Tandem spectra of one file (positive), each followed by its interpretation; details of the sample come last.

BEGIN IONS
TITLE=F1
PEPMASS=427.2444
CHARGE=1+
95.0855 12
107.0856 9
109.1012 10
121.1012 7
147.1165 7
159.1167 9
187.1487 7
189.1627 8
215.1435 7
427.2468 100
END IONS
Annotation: Best ion formula, uncertain: C24H36NaO5+. This scan alone may not settle the call. (p = 0.74). tR 269 s.
Peaks: 95.0855: C7H11+; 107.0856: C8H11+; 109.1012: C8H13+; 121.1012: C9H13+; 147.1165: C11H15+; 159.1167: C12H15+; 187.1487: C14H19+; 215.1435: C15H19O+; 427.2468: precursor

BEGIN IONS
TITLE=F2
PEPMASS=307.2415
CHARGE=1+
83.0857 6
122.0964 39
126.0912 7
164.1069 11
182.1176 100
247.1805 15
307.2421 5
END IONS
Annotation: Best ion formula, uncertain: C23H31+. Possibly formed in the source. Some main peaks are unassigned, so the spectrum may be mixed. tR 244 s.

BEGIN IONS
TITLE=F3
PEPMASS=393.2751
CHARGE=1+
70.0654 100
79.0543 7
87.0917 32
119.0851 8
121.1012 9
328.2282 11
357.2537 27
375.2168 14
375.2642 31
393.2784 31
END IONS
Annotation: Likely formula C22H36N2O4 ([M+H]+, ion C22H37N2O4+). (p = 0.82). tR 252 s.
Peaks: 70.0654: C4H8N+; 79.0543: C6H7+; 87.0917: C4H11N2+; 119.0851: C9H11+; 121.1012: C9H13+; 328.2282: C21H30NO2+ loss of CH7NO2; 357.2537: C22H33N2O2+ loss of 2 H2O; 375.2642: C22H35N2O3+ loss of H2O; 393.2784: precursor

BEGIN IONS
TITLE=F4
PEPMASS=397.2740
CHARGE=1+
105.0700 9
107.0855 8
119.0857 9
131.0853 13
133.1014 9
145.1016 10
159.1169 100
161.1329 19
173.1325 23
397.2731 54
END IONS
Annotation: Best ion formula, uncertain: C26H37O3+. (p = 0.58). tR 288 s.
Peaks: 105.0700: C8H9+; 107.0855: C8H11+; 119.0857: C9H11+; 131.0853: C10H11+; 133.1014: C10H13+; 145.1016: C11H13+; 159.1169: C12H15+; 161.1329: C12H17+; 173.1325: C13H17+; 397.2731: precursor

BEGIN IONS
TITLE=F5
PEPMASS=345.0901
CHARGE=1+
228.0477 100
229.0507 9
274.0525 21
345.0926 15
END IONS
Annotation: Formula candidates: C17H17N2O4S+ (score 0.62, explains 68%); C11H18N2NaO9+ (score 0.37, explains 63%). If right, neutral C17H16N2O4S, [M+H]+. Assuming C17H17N2O4S+: main product ions: 274.0525 C14H12NO3S+, 228.0477 C13H10NOS+. tR 266 s.

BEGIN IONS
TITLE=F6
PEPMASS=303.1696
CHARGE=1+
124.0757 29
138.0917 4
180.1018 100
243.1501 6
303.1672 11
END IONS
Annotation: Best ion formula, uncertain: C17H23N2O3+. (p = 0.53). tR 255 s.
Peaks: 124.0757: C7H10NO+ loss of C10H13NO2; 138.0917: C8H12NO+ loss of C9H11NO2; 180.1018: C10H14NO2+ loss of C7H9NO; 243.1501: C15H19N2O+ loss of C2H4O2; 303.1672: precursor

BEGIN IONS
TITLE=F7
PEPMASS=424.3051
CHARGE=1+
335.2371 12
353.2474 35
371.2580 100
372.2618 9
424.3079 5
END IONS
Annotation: Likely 3-Dehydrocholic acid, CC(CCC(=O)O)C1CCC2C3C(O)CC4CC(=O)CCC4(C)C3CC(O)C12C or a close isomer (C24H38O5, [M+NH4]+). (p = 0.88). tR 252 s.
Possible structures for C24H38O5 [M+NH4]+ (probability): 3-Dehydrocholic acid, CC(CCC(=O)O)C1CCC2C3C(O)CC4CC(=O)CCC4(C)C3CC(O)C12C, p=0.39; other, p=0.61
Peaks: 335.2371: C24H31O+ loss of H11NO4; 353.2474: C24H33O2+ loss of H9NO3; 371.2580: C24H35O3+ loss of 2 H2O + NH3; 424.3079: precursor

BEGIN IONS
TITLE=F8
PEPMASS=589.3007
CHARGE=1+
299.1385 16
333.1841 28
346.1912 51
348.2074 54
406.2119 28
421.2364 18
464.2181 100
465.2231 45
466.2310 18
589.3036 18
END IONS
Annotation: Likely formula C33H40N4O6 ([M+H]+, ion C33H41N4O6+). Class: Tetrapyrroles and derivatives. (p = 0.83). tR 259 s.
Possible structures for C33H40N4O6 [M+H]+ (probability): CC=C1C(=CC2=NC(=Cc3[nH]c(CC4NC(=O)C(CC)=C4C)c(C)c3CCC(=O)O)C(CCC(=O)O)=C2C)NC(=O)C1C (in silico), p=0.10; other, p=0.90
Peaks: 299.1385: C17H19N2O3+; 333.1841: C23H25O2+; 346.1912: C22H24N3O+; 348.2074: C22H26N3O+; 406.2119: C24H28N3O3+ loss of C9H13NO3; 421.2364: C27H33O4+ loss of C6H8N4O2; 464.2181: C26H30N3O5+ loss of C7H11NO; 589.3036: precursor

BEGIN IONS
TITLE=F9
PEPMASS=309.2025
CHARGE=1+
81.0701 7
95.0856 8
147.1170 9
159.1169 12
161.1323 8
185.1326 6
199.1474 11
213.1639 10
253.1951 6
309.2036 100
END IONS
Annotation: Best ion formula, uncertain: C16H30NaO4+. (p = 0.76). tR 281 s.
Peaks: 81.0701: C6H9+; 95.0856: C7H11+; 147.1170: C11H15+ loss of C5H15NaO4; 159.1169: C12H15+ loss of C4H15NaO4; 161.1323: C12H17+ loss of C4H13NaO4; 185.1326: C14H17+ loss of C2H13NaO4; 199.1474: C15H19+ loss of CH11NaO4; 213.1639: C16H21+ loss of H9NaO4; 309.2036: precursor

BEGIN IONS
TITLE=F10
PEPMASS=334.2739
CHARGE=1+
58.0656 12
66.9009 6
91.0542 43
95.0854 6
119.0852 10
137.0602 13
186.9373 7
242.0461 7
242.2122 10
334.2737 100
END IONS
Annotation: Likely formula C21H36NO2 ([M]+, ion C21H36NO2+). (p = 0.85). tR 267 s.
Possible structures for C21H36NO2 [M]+ (probability): C[N+](C)(CCCCCCCCCCCC(=O)O)Cc1ccccc1 (in silico), p=0.22; other, p=0.78
Peaks: 58.0656: C3H8N+; 91.0542: C7H7+; 95.0854: C7H11+; 119.0852: C9H11+; 137.0602: C8H9O2+ loss of C13H27N; 242.2122: C14H28NO2+ loss of C7H8; 334.2737: precursor

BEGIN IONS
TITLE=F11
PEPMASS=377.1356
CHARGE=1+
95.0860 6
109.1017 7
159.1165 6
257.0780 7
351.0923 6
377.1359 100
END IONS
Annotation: Likely formula C21H22O5 ([M+Na]+, ion C21H22NaO5+). (p = 0.77). tR 284 s.
Possible structures for C21H22O5 [M+Na]+ (probability): isoxanthohumol, COc1cc(O)c(CC=C(C)C)c2c1C(=O)CC(c1ccc(O)cc1)O2, p=0.34; Xanthoangelol D, C=C(C)C(O)Cc1c(OC)ccc(C(=O)C=Cc2ccc(O)cc2)c1O, p=0.04; other, p=0.62
Peaks: 95.0860: C7H11+; 109.1017: C8H13+; 159.1165: C12H15+; 257.0780: C13H14NaO4+ loss of C8H8O; 377.1359: precursor

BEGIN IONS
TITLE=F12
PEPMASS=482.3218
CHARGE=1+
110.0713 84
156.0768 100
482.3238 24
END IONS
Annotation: Best ion formula, uncertain: C25H44N3O6+. This scan alone may not settle the call. (p = 0.86). tR 243 s.
Peaks: 110.0713: C5H8N3+; 156.0768: C6H10N3O2+; 482.3238: precursor

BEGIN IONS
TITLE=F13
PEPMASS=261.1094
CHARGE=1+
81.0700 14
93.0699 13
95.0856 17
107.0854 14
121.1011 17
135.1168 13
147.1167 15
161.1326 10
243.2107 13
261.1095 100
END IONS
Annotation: Likely formula C13H18O4 ([M+Na]+, ion C13H18NaO4+). (p = 0.75). tR 260 s.
Peaks: 81.0700: C6H9+ loss of C7H9NaO4; 93.0699: C7H9+ loss of C6H9NaO4; 95.0856: C7H11+ loss of C6H7NaO4; 107.0854: C8H11+ loss of C5H7NaO4; 121.1011: C9H13+ loss of C4H5NaO4; 135.1168: C10H15+ loss of C3H3NaO4; 147.1167: C11H15+ loss of C2H3NaO4; 261.1095: precursor

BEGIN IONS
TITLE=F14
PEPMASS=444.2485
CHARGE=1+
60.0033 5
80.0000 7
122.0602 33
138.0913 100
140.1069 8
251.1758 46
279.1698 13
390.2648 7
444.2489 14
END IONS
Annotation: Formula candidates: C24H34N3O5+ (score 0.80, explains 87%). If right, neutral C24H33N3O5, [M+H]+. Assuming C24H34N3O5+: assigned ions: 279.1698 C15H23N2O3+, 251.1758 C14H23N2O2+, 140.1069 C8H14NO+, 138.0913 C8H12NO+, 122.0602 C7H8NO+. tR 283 s.

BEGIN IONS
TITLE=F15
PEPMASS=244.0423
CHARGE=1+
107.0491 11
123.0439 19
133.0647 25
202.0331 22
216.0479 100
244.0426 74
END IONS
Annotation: Best ion formula, uncertain: C13H10NO2S+. (p = 0.78). tR 253 s.
Peaks: 107.0491: C7H7O+ loss of C6H3NOS; 123.0439: C7H7O2+ loss of C6H3NS; 216.0479: C12H10NOS+ loss of CO; 244.0426: precursor

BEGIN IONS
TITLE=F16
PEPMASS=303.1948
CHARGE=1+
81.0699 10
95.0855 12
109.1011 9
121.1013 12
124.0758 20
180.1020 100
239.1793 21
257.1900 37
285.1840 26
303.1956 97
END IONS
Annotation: Best ion formula, uncertain: C19H27O3+. This scan alone may not settle the call. tR 234 s.

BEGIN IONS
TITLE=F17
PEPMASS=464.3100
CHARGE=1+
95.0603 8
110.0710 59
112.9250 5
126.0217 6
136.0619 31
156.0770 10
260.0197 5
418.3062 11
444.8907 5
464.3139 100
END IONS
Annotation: The ion is C25H42N3O5+. Class: Carboxylic acids and derivatives. This scan alone may not settle the call. (p = 0.93). tR 261 s.
Peaks: 95.0603: C5H7N2+; 110.0710: C5H8N3+; 156.0770: C6H10N3O2+; 418.3062: C24H40N3O3+ loss of CH2O2; 464.3139: precursor

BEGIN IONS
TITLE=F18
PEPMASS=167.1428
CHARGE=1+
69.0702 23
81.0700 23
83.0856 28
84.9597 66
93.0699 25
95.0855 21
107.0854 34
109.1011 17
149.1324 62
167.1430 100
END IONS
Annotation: The ion is C11H19O+. (p = 1.00). tR 266 s.
Peaks: 69.0702: C5H9+ loss of C6H10O; 81.0700: C6H9+ loss of C5H10O; 83.0856: C6H11+ loss of C5H8O; 93.0699: C7H9+ loss of C4H10O; 95.0855: C7H11+ loss of C4H8O; 107.0854: C8H11+ loss of C3H8O; 109.1011: C8H13+ loss of C3H6O; 149.1324: C11H17+ loss of H2O; 167.1430: precursor

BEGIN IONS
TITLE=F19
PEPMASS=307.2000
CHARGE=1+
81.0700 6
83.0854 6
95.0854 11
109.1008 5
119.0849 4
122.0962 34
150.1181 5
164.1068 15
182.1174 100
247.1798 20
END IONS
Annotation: Likely formula C17H26N2O3 ([M+H]+, ion C17H27N2O3+). (p = 0.78). tR 247 s.
Peaks: 81.0700: C6H9+; 83.0854: C6H11+; 95.0854: C7H11+; 109.1008: C8H13+ loss of C9H14N2O3; 119.0849: C9H11+ loss of C8H16N2O3; 122.0962: C8H12N+ loss of C9H15NO3; 164.1068: C10H14NO+ loss of C7H13NO2; 182.1174: C10H16NO2+ loss of C7H11NO; 247.1798: C15H23N2O+ loss of C2H4O2

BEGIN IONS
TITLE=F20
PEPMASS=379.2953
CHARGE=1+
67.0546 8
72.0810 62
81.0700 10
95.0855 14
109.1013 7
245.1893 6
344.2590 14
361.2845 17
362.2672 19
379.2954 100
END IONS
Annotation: Likely formula C22H38N2O3 ([M+H]+, ion C22H39N2O3+). (p = 0.84). tR 268 s.
Peaks: 67.0546: C5H7+; 72.0810: C4H10N+; 81.0700: C6H9+; 95.0855: C7H11+; 109.1013: C8H13+; 245.1893: C17H25O+ loss of C5H14N2O2; 344.2590: C22H34NO2+ loss of H2O + NH3; 361.2845: C22H37N2O2+ loss of H2O; 379.2954: precursor

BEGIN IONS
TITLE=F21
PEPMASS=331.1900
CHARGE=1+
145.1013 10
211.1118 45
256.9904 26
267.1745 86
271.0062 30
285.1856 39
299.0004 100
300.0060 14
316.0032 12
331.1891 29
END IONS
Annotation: The ion is C20H27O4+. This scan alone may not settle the call. tR 239 s.

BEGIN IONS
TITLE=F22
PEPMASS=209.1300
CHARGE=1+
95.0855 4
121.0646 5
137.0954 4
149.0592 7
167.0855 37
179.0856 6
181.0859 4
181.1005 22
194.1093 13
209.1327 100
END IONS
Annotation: Best ion formula, uncertain: C16H17+. (p = 0.90). tR 246 s.
Peaks: 95.0855: C7H11+ loss of C9H6; 167.0855: C13H11+ loss of C3H6; 179.0856: C14H11+ loss of C2H6; 181.1005: C14H13+ loss of C2H4; 194.1093: C15H14+•; 209.1327: precursor

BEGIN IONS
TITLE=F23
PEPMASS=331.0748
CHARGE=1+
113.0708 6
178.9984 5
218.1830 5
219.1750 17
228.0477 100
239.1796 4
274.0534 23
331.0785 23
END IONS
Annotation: Best ion formula, uncertain: C16H15N2O4S+. This scan alone may not settle the call. (p = 0.73). tR 262 s.
Peaks: 113.0708: C5H9N2O+; 228.0477: C13H10NOS+ loss of C3H5NO3; 274.0534: C14H12NO3S+ loss of C2H3NO; 331.0785: precursor

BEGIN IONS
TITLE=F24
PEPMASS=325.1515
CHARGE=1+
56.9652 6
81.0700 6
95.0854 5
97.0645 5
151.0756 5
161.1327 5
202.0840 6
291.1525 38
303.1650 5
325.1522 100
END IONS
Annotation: The ion is C17H22N2NaO3+. Another ion of the same compound would help confirm this. tR 272 s.

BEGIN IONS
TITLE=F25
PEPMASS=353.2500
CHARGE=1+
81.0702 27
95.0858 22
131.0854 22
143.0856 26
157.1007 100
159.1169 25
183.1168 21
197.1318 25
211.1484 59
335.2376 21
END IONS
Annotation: Fragments with one fitting formula: 143.0856 C11H11+, 131.0854 C10H11+, 95.0858 C7H11+, 81.0702 C6H9+. Formula candidates: C21H37O2S+ (score 0.22, explains 70%). tR 273 s.

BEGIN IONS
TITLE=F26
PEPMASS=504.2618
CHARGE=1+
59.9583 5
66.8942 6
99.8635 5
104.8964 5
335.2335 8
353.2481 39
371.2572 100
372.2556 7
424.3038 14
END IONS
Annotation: The ion is C24H42NO8S+. This scan alone may not settle the call. Some main peaks are unassigned, so the spectrum may be mixed. tR 251 s.

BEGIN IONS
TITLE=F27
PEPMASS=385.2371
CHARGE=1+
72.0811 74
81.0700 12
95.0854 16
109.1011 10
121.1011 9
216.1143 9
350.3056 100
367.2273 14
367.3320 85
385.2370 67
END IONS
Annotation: The ion is C24H33O4+. This scan alone may not settle the call. Some main peaks are unassigned, so the spectrum may be mixed. tR 292 s.

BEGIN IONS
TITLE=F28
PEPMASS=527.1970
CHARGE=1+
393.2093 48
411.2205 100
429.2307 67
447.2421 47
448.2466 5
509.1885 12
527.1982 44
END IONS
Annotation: Neutral losses: H2O to 509.1885, SO3 to 447.2421. tR 257 s.

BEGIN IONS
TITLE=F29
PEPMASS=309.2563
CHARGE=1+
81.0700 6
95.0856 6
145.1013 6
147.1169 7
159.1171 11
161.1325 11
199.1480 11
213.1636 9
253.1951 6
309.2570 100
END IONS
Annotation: Best ion formula, uncertain: C23H33+. Another ion of the same compound would help confirm this. (p = 0.82). tR 270 s.
Peaks: 81.0700: C6H9+; 95.0856: C7H11+; 145.1013: C11H13+ loss of C12H20; 147.1169: C11H15+ loss of C12H18; 159.1171: C12H15+ loss of C11H18; 161.1325: C12H17+ loss of C11H16; 199.1480: C15H19+ loss of C8H14; 213.1636: C16H21+ loss of C7H12; 253.1951: C19H25+ loss of C4H8; 309.2570: precursor

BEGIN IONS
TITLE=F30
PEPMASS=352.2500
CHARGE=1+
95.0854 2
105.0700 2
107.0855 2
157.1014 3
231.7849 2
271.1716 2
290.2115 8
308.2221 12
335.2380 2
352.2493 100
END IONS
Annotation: Best ion formula, uncertain: C20H34NO4+. (p = 0.69). tR 236 s.
Peaks: 95.0854: C7H11+; 105.0700: C8H9+; 107.0855: C8H11+; 157.1014: C12H13+ loss of C8H21NO4; 290.2115: C18H28NO2+ loss of C2H6O2; 308.2221: C18H30NO3+ loss of C2H4O; 352.2493: precursor

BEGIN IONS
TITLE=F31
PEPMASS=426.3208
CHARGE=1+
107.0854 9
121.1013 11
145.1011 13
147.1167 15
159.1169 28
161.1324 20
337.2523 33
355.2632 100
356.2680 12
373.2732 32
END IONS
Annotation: Likely Muricholic acid, CC(CCC(=O)O)C1CCC2C3C(O)C(O)C4CC(O)CCC4(C)C3CCC12C (C24H40O5, [M+NH4]+). Class: Steroids and steroid derivatives. (p = 0.73). tR 271 s.
Possible structures for C24H40O5 [M+NH4]+ (probability): Muricholic acid, CC(CCC(=O)O)C1CCC2C3C(O)C(O)C4CC(O)CCC4(C)C3CCC12C, p=0.73; CC(CCC(=O)O)C1CCC2C3C(O)CC4CC(O)CCC4(C)C3C(O)CC12C, p=0.05; other, p=0.22
Peaks: 107.0854: C8H11+; 121.1013: C9H13+; 145.1011: C11H13+; 147.1167: C11H15+; 159.1169: C12H15+; 161.1324: C12H17+; 337.2523: C24H33O+ loss of H11NO4; 355.2632: C24H35O2+ loss of H9NO3; 373.2732: C24H37O3+ loss of 2 H2O + NH3

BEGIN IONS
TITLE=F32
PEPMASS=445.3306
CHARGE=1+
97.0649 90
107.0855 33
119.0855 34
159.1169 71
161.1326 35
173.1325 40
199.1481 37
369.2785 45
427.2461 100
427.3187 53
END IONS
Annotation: Likely formula C28H44O4 ([M+H]+, ion C28H45O4+). (p = 0.74). tR 289 s.
Peaks: 97.0649: C6H9O+; 107.0855: C8H11+; 119.0855: C9H11+; 159.1169: C12H15+; 161.1326: C12H17+; 173.1325: C13H17+; 199.1481: C15H19+; 369.2785: C25H37O2+ loss of C3H8O2

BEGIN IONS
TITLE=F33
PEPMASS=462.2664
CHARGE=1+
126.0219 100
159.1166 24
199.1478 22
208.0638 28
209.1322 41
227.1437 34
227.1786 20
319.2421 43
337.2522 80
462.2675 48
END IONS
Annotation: Best ion formula, uncertain: C26H40NO4S+. (p = 0.64). tR 247 s.
Peaks: 126.0219: C2H8NO3S+; 159.1166: C12H15+; 199.1478: C15H19+; 208.0638: C7H14NO4S+; 209.1322: C16H17+; 227.1437: C16H19O+; 227.1786: C17H23+; 319.2421: C24H31+ loss of C2H9NO4S; 337.2522: C24H33O+ loss of C2H7NO3S; 462.2675: precursor

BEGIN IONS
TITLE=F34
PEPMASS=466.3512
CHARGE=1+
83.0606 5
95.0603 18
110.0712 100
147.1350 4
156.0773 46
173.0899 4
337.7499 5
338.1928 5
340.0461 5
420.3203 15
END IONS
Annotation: Fragments with one fitting formula: 110.0712 C5H8N3+, 95.0603 C5H7N2+. tR 267 s.

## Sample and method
Sample origin: Mus musculus
MS platform: Q Exactive
Latitude and longitude as deposited: 40.10 N, 107.25 W
Material: feces
Treatment: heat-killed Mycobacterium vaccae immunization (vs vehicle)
Setting: normal light:dark cycle
Time: day 48
Strain: C57BL/6N
Method: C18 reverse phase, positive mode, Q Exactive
Social defeat: SD
Study: ONR Primary - Stool
Repository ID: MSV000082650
